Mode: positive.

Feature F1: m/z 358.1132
57.070 = 0.118 C4H9+
74.097 = 1.000 C4H12N+
109.065 = 0.055 C7H9O+
147.080 = 0.046
170.081 = 0.085 C8H12NO3+ loss of C7H8O6
203.071 = 0.050 C12H11O3+ loss of C3H9NO6
247.099 = 0.046
248.091 = 0.066
276.088 = 0.054 C14H14NO5+ loss of CH6O4
294.096 = 0.062
295.079 = 0.063
305.100 = 0.046
322.092 = 0.067 C15H16NO7+ loss of 2 H2O
323.074 = 0.067
ID: Best ion formula, uncertain: C15H20NO9+. A better scan would help confirm this. It comes off at 2.0 min.

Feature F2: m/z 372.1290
57.071 = 0.080 C4H9+
74.097 = 1.000
91.058 = 0.052
154.050 = 0.046 C7H8NO3+
193.086 = 0.041 C11H13O3+ loss of C5H9NO6
218.256 = 0.064
245.081 = 0.051 C14H13O4+ loss of C2H9NO5
291.086 = 0.052
308.075 = 0.041
308.113 = 0.047 C15H18NO6+ loss of CH2O2 + H2O
309.097 = 0.039
319.121 = 0.043
336.107 = 0.057
337.090 = 0.054
ID: Best ion formula, uncertain: C16H22NO9+. A better scan would help confirm this. It comes off at 2.1 min.

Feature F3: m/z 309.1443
74.097 = 0.105 C4H12N+
175.075 = 0.114
218.118 = 0.119 C13H16NO2+ loss of C2H5NO3
220.097 = 0.097 C12H14NO3+ loss of C3H7NO2
245.087 = 0.108
249.123 = 0.116
263.100 = 0.156
263.139 = 0.176 C14H19N2O3+ loss of CH2O2
273.120 = 0.100
277.119 = 0.127 C14H17N2O4+ loss of CH4O
291.097 = 0.220
291.134 = 0.463 C15H19N2O4+ loss of H2O
292.114 = 0.160
309.145 = 1.000 C15H21N2O5+ (precursor)
ID: Composition C15H21N2O5+; not identified further. A better scan would help confirm this. It comes off at 2.1 min.

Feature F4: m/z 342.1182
74.097 = 1.000 C4H12N+
164.070 = 0.076 C9H10NO2+ loss of C6H10O6
206.082 = 0.088 C11H12NO3+ loss of C4H8O5
219.166 = 0.151
232.096 = 0.089
234.112 = 0.086 C13H16NO3+ loss of C2H4O5
236.092 = 0.083 C12H14NO4+ loss of C3H6O4
260.095 = 0.078
278.102 = 0.130 C14H16NO5+ loss of CH2O2 + H2O
296.112 = 0.126
306.097 = 0.140 C15H16NO6+ loss of 2 H2O
307.081 = 0.097 C15H15O7+ loss of H2O + NH3
324.107 = 0.191
342.115 = 0.076
ID: Ion C15H20NO8+, likely [M+H]+ of C15H19NO8; structure open. A better scan would help confirm this. It comes off at 2.1 min.

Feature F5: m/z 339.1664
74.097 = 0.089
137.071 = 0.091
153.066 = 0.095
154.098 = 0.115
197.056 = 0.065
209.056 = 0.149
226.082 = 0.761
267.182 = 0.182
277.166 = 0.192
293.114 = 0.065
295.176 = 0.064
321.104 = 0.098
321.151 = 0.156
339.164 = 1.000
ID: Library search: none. Formula candidates: C15H23N4O5+ (67% of fragment height). Top candidate: [M+H]+ of C15H22N4O5. Assuming C15H23N4O5+: peaks explained: 293.114 C14H17N2O5+, 277.166 C14H21N4O2+, 267.182 C13H23N4O2+, 226.082 C9H12N3O4+, 209.056 C9H9N2O4+, 197.056 C8H9N2O4+, 154.098 C7H12N3O+, 153.066 C7H9N2O2+, 137.071 C7H9N2O+, 74.097 C4H12N+. It comes off at 2.1 min.

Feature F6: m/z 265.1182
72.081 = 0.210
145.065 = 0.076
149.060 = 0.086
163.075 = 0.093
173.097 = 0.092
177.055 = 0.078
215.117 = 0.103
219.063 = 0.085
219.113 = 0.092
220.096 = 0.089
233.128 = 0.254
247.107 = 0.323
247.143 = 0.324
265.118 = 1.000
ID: Composition C13H17N2O4+; not identified further. A better scan would help confirm this. It comes off at 2.1 min.

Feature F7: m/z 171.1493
55.055 = 0.142 C4H7+ loss of C5H12N2O
72.045 = 0.839 C3H6NO+ loss of C6H13N
83.049 = 0.058 C5H7O+ loss of C4H12N2
83.086 = 0.273 C6H11+ loss of C3H8N2O
89.071 = 1.000 C3H9N2O+ loss of C6H10
95.050 = 0.042
97.065 = 0.058 C6H9O+ loss of C3H10N2
111.044 = 0.300
125.060 = 0.114
128.062 = 0.049
143.086 = 0.056
147.946 = 0.060
153.055 = 0.064
171.149 = 0.844 C9H19N2O+ (precursor)
ID: Tentatively 3-Cyclohexyl-1,1-dimethylurea, CN(C)C(=O)NC1CCCCC1 (C9H18N2O, [M+H]+). It comes off at 2.1 min.
Chance of each structure for C9H18N2O [M+H]+: 3-Cyclohexyl-1,1-dimethylurea, CN(C)C(=O)NC1CCCCC1: 0.54; not listed: 0.46

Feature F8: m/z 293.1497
74.097 = 0.137 C4H12N+
147.080 = 0.059 C10H11O+ loss of C5H10N2O3
159.081 = 0.056 C11H11O+ loss of C4H10N2O3
173.096 = 0.062 C12H13O+ loss of C3H8N2O3
175.075 = 0.068 C11H11O2+ loss of C4H10N2O2
206.118 = 0.281 C12H16NO2+ loss of C3H5NO2
218.956 = 0.067
247.107 = 0.103
247.142 = 0.118
261.123 = 0.057
265.155 = 0.059 C14H21N2O3+ loss of CO
275.102 = 0.122
275.139 = 0.307
293.150 = 1.000 C15H21N2O4+ (precursor)
ID: Composition C15H21N2O4+; not identified further. It comes off at 2.1 min.
Chance of each structure for C15H20N2O4 [M+H]+: Epiderstatin, CC1CC(C)C(O)=NC1=CC(=O)CC1CC(=O)N=C(O)C1: 0.28; not listed: 0.72

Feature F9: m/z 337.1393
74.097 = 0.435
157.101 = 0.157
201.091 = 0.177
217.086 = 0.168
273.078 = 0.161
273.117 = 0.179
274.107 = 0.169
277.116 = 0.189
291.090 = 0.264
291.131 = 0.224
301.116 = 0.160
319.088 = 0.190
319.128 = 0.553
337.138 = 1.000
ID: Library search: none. No confident formula. Small ions: 157.101 C12H13+, 74.097 C4H12N+. It comes off at 2.1 min.

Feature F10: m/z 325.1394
74.097 = 0.418 C4H12N+
124.076 = 0.211 C7H10NO+
159.080 = 0.190 C11H11O+ loss of C4H10N2O5
175.076 = 0.190 C11H11O2+ loss of C4H10N2O4
189.091 = 0.217 C12H13O2+ loss of C3H8N2O4
218.237 = 0.355
261.122 = 0.232
262.108 = 0.191 C14H16NO4+ loss of CH5NO2
279.136 = 0.320
280.118 = 0.187 C14H18NO5+ loss of CH3NO
307.088 = 0.236
307.128 = 0.574
308.112 = 0.199
325.139 = 1.000 C15H21N2O6+ (precursor)
ID: Best ion formula, uncertain: C15H21N2O6+. A better scan would help confirm this. It comes off at 2.2 min.

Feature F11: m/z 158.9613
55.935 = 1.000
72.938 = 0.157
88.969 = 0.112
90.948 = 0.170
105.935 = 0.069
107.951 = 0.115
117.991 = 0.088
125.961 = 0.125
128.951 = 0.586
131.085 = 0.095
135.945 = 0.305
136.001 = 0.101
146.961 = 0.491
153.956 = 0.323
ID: Likely inorganic or metal-containing ion. It comes off at 2.2 min.

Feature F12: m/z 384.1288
57.071 = 0.117 C4H9+
74.097 = 1.000 C4H12N+
170.082 = 0.051 C8H12NO3+
203.071 = 0.061 C12H11O3+ loss of C5H11NO6
218.081 = 0.047 C12H12NO3+ loss of C5H10O6
258.113 = 0.063 C15H16NO3+ loss of C2H6O6
260.094 = 0.047
274.109 = 0.056
302.104 = 0.073 C16H16NO5+ loss of CH6O4
320.077 = 0.053 C15H14NO7+ loss of C2H8O2
320.115 = 0.129
338.123 = 0.071
348.110 = 0.090
366.118 = 0.131 C17H20NO8+ loss of H2O
ID: Best ion formula, uncertain: C17H22NO9+. A better scan would help confirm this. It comes off at 2.2 min.

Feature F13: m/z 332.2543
57.071 = 0.047 C4H9+
74.097 = 0.498 C4H12N+
111.044 = 0.048 C6H7O2+
114.092 = 1.000 C6H12NO+
121.065 = 0.048 C8H9O+
128.071 = 0.064 C6H10NO2+
172.061 = 0.054 C7H10NO4+ loss of C9H24N2
219.866 = 0.104
224.128 = 0.115
241.155 = 0.253
259.165 = 0.133 C12H23N2O4+ loss of C4H11N
269.100 = 0.057
279.086 = 0.061
314.112 = 0.051
ID: Best ion formula, uncertain: C16H34N3O4+. It comes off at 2.2 min.

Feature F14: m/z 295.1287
105.070 = 0.157 C8H9+ loss of C6H10N2O5
124.076 = 0.155 C7H10NO+ loss of C7H9NO4
159.080 = 0.176 C11H11O+ loss of C3H8N2O4
161.096 = 0.167 C11H13O+ loss of C3H6N2O4
189.091 = 0.210 C12H13O2+ loss of C2H6N2O3
203.069 = 0.217
220.889 = 0.153
232.097 = 0.151 C13H14NO3+ loss of CH5NO2
249.120 = 0.172
263.139 = 0.220
277.116 = 0.454
277.154 = 0.339
278.102 = 0.167
295.129 = 1.000 C14H19N2O5+ (precursor)
ID: Best ion formula, uncertain: C14H19N2O5+. It comes off at 2.2 min.

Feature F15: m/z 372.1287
57.071 = 0.098 C4H9+
69.034 = 0.072 C4H5O+
74.097 = 1.000 C4H12N+
91.058 = 0.075
218.082 = 0.054 C12H12NO3+ loss of C4H10O6
248.094 = 0.054
273.075 = 0.063
273.111 = 0.054
290.103 = 0.081 C15H16NO5+ loss of CH6O4
291.086 = 0.067 C15H15O6+ loss of CH7NO3
294.096 = 0.054
309.097 = 0.060 C15H17O7+ loss of CH5NO2
337.090 = 0.111
354.116 = 0.065
ID: Composition C16H22NO9+; not identified further. A better scan would help confirm this. It comes off at 2.2 min.

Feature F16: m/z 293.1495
124.076 = 0.062 C7H10NO+ loss of C8H11NO3
145.101 = 0.061 C11H13+ loss of C4H8N2O4
157.101 = 0.064 C12H13+ loss of C3H8N2O4
159.080 = 0.101 C11H11O+ loss of C4H10N2O3
167.081 = 0.075 C8H11N2O2+ loss of C7H10O2
173.096 = 0.071 C12H13O+ loss of C3H8N2O3
187.076 = 0.068 C12H11O2+ loss of C3H10N2O2
201.091 = 0.100 C13H13O2+ loss of C2H8N2O2
219.188 = 0.105
247.105 = 0.095
261.123 = 0.098 C14H17N2O3+ loss of CH4O
275.101 = 0.101
275.139 = 0.216
293.150 = 1.000 C15H21N2O4+ (precursor)
ID: Best ion formula, uncertain: C15H21N2O4+. It comes off at 2.2 min.

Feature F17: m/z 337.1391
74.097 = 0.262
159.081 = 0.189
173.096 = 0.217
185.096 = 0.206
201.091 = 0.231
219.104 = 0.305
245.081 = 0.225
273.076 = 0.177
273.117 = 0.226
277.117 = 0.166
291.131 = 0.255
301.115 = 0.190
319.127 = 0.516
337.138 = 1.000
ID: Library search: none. No confident formula. Small ions: 159.081 C11H11O+. It comes off at 2.2 min.

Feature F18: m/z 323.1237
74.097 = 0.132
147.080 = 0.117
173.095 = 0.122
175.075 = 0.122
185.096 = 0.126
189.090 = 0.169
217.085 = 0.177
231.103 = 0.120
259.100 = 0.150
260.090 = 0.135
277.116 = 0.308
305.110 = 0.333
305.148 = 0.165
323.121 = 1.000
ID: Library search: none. No confident formula. Small ions: 74.097 C4H12N+. It comes off at 2.3 min.

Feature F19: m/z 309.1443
74.097 = 0.171 C4H12N+
131.086 = 0.146 C10H11+ loss of C5H10N2O5
145.101 = 0.150 C11H13+ loss of C4H8N2O5
173.096 = 0.171 C12H13O+ loss of C3H8N2O4
175.077 = 0.193 C11H11O2+ loss of C4H10N2O3
189.090 = 0.146
203.070 = 0.182 C12H11O3+ loss of C3H10N2O2
217.086 = 0.167 C13H13O3+ loss of C2H8N2O2
245.079 = 0.199
263.096 = 0.142
263.139 = 0.139 C14H19N2O3+ loss of CH2O2
291.095 = 0.214
291.133 = 0.393
309.144 = 1.000 C15H21N2O5+ (precursor)
ID: Best ion formula, uncertain: C15H21N2O5+. A better scan would help confirm this. It comes off at 2.3 min.

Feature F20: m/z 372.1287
57.071 = 0.096 C4H9+
74.097 = 1.000 C4H12N+
91.058 = 0.033
101.060 = 0.119 C5H9O2+
151.075 = 0.038
224.756 = 0.045
245.116 = 0.032
290.103 = 0.049 C15H16NO5+ loss of CH6O4
308.112 = 0.060
309.095 = 0.043
319.080 = 0.039
336.107 = 0.050
337.089 = 0.055
354.116 = 0.045
ID: Composition C16H22NO9+; not identified further. A better scan would help confirm this. It comes off at 2.3 min.

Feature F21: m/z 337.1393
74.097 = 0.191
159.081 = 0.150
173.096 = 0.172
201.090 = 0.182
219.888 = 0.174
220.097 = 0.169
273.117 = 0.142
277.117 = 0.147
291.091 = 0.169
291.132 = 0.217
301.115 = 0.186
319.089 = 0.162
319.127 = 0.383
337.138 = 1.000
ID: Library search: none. No confident formula. Small ions: 173.096 C12H13O+, 74.097 C4H12N+. It comes off at 2.3 min.

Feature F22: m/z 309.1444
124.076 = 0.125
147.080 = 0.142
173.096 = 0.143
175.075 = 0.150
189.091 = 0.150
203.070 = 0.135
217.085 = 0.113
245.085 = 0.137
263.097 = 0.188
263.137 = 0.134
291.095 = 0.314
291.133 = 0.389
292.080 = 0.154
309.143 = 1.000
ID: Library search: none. No confident formula. Small ions: 124.076 C7H10NO+. It comes off at 2.4 min.

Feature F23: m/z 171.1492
55.055 = 0.103 C4H7+ loss of C5H12N2O
72.045 = 0.765 C3H6NO+ loss of C6H13N
81.071 = 0.058 C6H9+ loss of C3H10N2O
83.086 = 0.262 C6H11+ loss of C3H8N2O
89.071 = 1.000 C3H9N2O+ loss of C6H10
97.065 = 0.066 C6H9O+ loss of C3H10N2
111.044 = 0.137
111.081 = 0.054 C7H11O+ loss of C2H8N2
125.060 = 0.094
128.062 = 0.069
143.085 = 0.130
153.055 = 0.064
156.093 = 0.074
171.149 = 0.929 C9H19N2O+ (precursor)
ID: Tentatively 3-Cyclohexyl-1,1-dimethylurea, CN(C)C(=O)NC1CCCCC1 (C9H18N2O, [M+H]+). It comes off at 2.4 min.
Chance of each structure for C9H18N2O [M+H]+: 3-Cyclohexyl-1,1-dimethylurea, CN(C)C(=O)NC1CCCCC1: 0.51; not listed: 0.49

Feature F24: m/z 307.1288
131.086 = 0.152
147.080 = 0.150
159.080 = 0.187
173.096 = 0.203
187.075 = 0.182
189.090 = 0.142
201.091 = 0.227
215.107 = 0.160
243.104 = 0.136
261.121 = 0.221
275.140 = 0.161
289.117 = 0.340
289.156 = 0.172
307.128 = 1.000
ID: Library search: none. No confident formula. Small ions: 147.080 C10H11O+, 131.086 C10H11+. It comes off at 2.4 min.

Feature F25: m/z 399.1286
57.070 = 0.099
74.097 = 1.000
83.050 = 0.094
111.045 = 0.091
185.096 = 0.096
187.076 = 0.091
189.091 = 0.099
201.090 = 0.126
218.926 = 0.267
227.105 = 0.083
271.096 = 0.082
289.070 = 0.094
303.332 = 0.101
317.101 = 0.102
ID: Composition C18H23O10+; not identified further. A better scan would help confirm this. Some main peaks are unassigned, so the spectrum may be mixed. It comes off at 2.4 min.

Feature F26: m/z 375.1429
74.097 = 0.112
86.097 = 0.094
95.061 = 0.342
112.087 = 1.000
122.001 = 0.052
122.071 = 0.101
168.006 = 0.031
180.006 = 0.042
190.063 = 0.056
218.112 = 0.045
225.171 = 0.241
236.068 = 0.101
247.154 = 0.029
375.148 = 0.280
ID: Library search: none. Formula candidates: C15H24ClN4O5+ (83% of fragment height). Small ions: 122.071 C6H8N3+, 112.087 C5H10N3+, 95.061 C5H7N2+, 86.097 C5H12N+, 74.097 C4H12N+. It comes off at 2.4 min.

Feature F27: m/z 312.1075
74.097 = 1.000 C4H12N+
124.076 = 0.083 C7H10NO+ loss of C7H8O6
148.076 = 0.084 C9H10NO+ loss of C5H8O6
176.106 = 0.069
178.086 = 0.094 C10H12NO2+ loss of C4H6O5
205.122 = 0.379 C13H17O2+ loss of CHNO5
206.081 = 0.097 C11H12NO3+ loss of C3H6O4
220.098 = 0.114 C12H14NO3+ loss of C2H4O4
248.092 = 0.132 C13H14NO4+ loss of CH2O2 + H2O
248.127 = 0.076
266.103 = 0.134 C13H16NO5+ loss of CH2O2
294.101 = 0.156
294.131 = 0.069
312.105 = 0.091 C14H18NO7+ (precursor)
ID: Ion C14H18NO7+, likely [M+H]+ of C14H17NO7; structure open. It comes off at 2.4 min.
Chance of each structure for C14H17NO7 [M+H]+: O=C(O)CCC(NC(Cc1ccc(O)cc1)C(=O)O)C(=O)O: 0.28; Dhurrin, N#CC(OC1OC(CO)C(O)C(O)C1O)c1ccc(O)cc1: 0.06; not listed: 0.66

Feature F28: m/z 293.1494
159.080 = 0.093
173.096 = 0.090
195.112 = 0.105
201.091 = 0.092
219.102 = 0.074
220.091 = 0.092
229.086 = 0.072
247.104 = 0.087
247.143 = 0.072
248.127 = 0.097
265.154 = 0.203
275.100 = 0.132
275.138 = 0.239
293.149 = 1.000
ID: Composition C15H21N2O4+; not identified further. A better scan would help confirm this. It comes off at 2.5 min.

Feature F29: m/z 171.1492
55.055 = 0.103 C4H7+ loss of C5H12N2O
72.045 = 0.798 C3H6NO+ loss of C6H13N
81.070 = 0.116 C6H9+ loss of C3H10N2O
83.086 = 0.274 C6H11+ loss of C3H8N2O
89.071 = 1.000 C3H9N2O+ loss of C6H10
97.065 = 0.062 C6H9O+ loss of C3H10N2
109.065 = 0.237
111.044 = 0.303
125.060 = 0.074
128.062 = 0.089
143.085 = 0.114
153.055 = 0.102
156.093 = 0.091
171.149 = 0.843 C9H19N2O+ (precursor)
ID: Tentatively 3-Cyclohexyl-1,1-dimethylurea, CN(C)C(=O)NC1CCCCC1 or a related isomer (C9H18N2O, [M+H]+). It comes off at 2.5 min.
Chance of each structure for C9H18N2O [M+H]+: 3-Cyclohexyl-1,1-dimethylurea, CN(C)C(=O)NC1CCCCC1: 0.50; not listed: 0.50

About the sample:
Source given for the study: environmental samples
Instrument: Q Exactive
Preparation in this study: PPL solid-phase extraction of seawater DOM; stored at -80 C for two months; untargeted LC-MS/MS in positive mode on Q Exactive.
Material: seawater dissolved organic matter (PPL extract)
Method: LC-MS/MS positive mode, Q Exactive
Setting: CTD cast seawater
Project: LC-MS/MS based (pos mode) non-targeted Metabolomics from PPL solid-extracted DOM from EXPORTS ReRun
Tags: dom, EXPORTS, Marine Metabolomics
